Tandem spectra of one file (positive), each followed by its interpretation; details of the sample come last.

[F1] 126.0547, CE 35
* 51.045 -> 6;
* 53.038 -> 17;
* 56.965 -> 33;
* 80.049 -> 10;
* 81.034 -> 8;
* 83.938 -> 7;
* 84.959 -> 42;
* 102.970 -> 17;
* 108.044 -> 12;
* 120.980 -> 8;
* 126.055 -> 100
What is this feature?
Composition C6H8NO2+; not identified further. A better scan would help confirm this. It comes off at 7.6 min.

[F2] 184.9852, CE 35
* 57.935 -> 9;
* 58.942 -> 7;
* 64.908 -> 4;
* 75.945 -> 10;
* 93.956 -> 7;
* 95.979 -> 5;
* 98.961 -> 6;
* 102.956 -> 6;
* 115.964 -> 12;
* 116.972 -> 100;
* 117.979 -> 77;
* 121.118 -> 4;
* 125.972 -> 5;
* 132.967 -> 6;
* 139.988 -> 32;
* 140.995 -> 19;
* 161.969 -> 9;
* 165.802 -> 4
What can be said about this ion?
Reads as inorganic or metal-containing ion. Confidence 0.80. It comes off at 7.6 min.

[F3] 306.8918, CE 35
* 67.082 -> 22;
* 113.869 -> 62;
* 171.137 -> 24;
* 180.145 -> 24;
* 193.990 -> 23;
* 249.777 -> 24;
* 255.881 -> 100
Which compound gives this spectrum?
Reads as inorganic or metal-containing ion. A better scan would help confirm this. Confidence 0.78. It comes off at 7.6 min.

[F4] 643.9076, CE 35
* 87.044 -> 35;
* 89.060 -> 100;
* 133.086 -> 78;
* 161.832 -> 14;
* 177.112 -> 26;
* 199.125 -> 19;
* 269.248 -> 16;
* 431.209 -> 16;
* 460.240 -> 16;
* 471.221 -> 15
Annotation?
Unassigned. The spectrum may be mixed. It comes off at 7.7 min.

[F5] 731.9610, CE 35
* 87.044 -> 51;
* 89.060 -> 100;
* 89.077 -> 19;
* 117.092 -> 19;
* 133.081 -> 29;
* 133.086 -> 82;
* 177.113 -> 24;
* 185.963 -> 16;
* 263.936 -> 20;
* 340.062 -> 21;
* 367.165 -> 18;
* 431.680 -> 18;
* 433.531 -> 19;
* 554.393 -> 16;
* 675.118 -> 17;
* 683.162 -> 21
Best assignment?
No confident match or formula. The spectrum may be mixed. It comes off at 7.6 min.

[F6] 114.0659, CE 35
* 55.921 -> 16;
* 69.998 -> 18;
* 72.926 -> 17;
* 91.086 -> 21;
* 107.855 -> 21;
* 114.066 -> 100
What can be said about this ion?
Best ion formula, uncertain: C4H8N3O+. A better scan would help confirm this. It comes off at 7.7 min.

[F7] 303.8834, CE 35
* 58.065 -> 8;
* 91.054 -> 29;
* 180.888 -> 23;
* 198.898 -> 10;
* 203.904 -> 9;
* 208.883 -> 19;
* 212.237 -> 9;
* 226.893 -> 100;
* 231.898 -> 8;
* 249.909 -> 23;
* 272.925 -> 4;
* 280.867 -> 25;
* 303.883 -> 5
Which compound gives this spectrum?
Reads as inorganic or metal-containing ion. Confidence 0.80. It comes off at 7.7 min.

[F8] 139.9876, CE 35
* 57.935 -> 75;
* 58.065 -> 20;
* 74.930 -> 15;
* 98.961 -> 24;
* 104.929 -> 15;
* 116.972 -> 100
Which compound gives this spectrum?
Reads as inorganic or metal-containing ion. Confidence 0.80. It comes off at 7.6 min.

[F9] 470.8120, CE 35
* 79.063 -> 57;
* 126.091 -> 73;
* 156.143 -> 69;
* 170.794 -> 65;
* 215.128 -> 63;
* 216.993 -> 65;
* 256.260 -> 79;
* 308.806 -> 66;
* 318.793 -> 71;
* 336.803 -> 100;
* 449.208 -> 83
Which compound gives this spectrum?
Reads as inorganic or metal-containing ion. A better scan would help confirm this. Confidence 0.78. It comes off at 7.6 min.

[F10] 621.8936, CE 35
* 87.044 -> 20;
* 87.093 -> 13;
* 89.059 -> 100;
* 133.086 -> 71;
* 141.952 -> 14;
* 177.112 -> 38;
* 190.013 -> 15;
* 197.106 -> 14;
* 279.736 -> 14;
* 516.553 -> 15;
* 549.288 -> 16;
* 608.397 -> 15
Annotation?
Unassigned. The spectrum may be mixed. It comes off at 7.6 min.

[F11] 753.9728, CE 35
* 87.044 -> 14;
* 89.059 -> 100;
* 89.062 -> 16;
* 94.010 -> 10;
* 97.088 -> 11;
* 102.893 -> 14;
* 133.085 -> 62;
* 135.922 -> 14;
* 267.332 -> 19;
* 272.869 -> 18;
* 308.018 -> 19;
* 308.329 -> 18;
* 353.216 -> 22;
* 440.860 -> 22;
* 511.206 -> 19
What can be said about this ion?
Unknown. The spectrum may be mixed. It comes off at 7.6 min.

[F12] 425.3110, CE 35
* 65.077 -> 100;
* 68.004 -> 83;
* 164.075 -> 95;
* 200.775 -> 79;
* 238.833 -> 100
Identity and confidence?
Best ion formula, uncertain: C16H38N10NaO2+. This ion alone may not settle the call. Much of the strong signal is not assigned to this ion. It comes off at 7.6 min.

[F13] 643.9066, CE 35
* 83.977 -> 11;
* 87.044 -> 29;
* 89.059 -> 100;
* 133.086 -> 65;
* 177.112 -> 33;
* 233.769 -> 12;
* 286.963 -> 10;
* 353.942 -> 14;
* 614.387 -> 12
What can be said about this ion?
No confident match or formula. The spectrum may be mixed. It comes off at 7.6 min.

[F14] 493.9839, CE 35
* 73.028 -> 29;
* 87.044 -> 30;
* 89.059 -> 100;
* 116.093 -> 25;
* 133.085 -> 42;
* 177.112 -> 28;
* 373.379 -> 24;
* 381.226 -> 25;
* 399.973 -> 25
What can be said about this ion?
Unassigned. The spectrum may be mixed. It comes off at 7.6 min.

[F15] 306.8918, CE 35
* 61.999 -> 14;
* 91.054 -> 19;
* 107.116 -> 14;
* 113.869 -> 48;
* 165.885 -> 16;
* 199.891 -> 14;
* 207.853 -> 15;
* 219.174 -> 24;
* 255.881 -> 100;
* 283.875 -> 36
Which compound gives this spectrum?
Reads as inorganic or metal-containing ion. Confidence 0.80. It comes off at 7.7 min.

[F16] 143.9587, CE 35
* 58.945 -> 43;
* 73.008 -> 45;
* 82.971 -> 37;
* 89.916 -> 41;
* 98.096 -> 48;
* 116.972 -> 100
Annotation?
Reads as inorganic or metal-containing ion. Confidence 0.65. It comes off at 7.6 min.

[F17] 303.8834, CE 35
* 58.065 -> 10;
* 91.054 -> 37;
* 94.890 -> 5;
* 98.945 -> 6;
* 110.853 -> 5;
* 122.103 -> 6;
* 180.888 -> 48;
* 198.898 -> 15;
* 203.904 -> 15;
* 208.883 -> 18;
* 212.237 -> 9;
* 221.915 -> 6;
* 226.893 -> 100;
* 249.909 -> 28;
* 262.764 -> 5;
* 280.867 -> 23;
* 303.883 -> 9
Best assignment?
Reads as inorganic or metal-containing ion. Confidence 0.80. It comes off at 7.6 min.

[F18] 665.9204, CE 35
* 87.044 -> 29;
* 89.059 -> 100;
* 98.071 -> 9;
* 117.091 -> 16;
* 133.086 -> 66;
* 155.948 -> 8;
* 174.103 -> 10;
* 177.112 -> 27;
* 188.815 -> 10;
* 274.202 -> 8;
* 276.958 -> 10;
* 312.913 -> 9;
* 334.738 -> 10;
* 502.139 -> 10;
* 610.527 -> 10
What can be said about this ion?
Unknown. The spectrum may be mixed. It comes off at 7.6 min.

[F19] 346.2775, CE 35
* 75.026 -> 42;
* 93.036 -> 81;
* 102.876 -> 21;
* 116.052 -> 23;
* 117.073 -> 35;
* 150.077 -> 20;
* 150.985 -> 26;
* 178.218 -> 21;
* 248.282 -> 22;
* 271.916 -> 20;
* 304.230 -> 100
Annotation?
Losses from the precursor: C3H6 to 304.230. Formula candidates: C19H40NO2S+, score 0.09. It comes off at 7.7 min.

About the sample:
Acquired on: Obitrap ID-X Tribrid
Study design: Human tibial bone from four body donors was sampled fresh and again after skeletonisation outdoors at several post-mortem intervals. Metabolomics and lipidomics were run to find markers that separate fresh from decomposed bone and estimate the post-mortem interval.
This injection: method: HILIC, positive ESI, metabolomics; run type: blank
Study: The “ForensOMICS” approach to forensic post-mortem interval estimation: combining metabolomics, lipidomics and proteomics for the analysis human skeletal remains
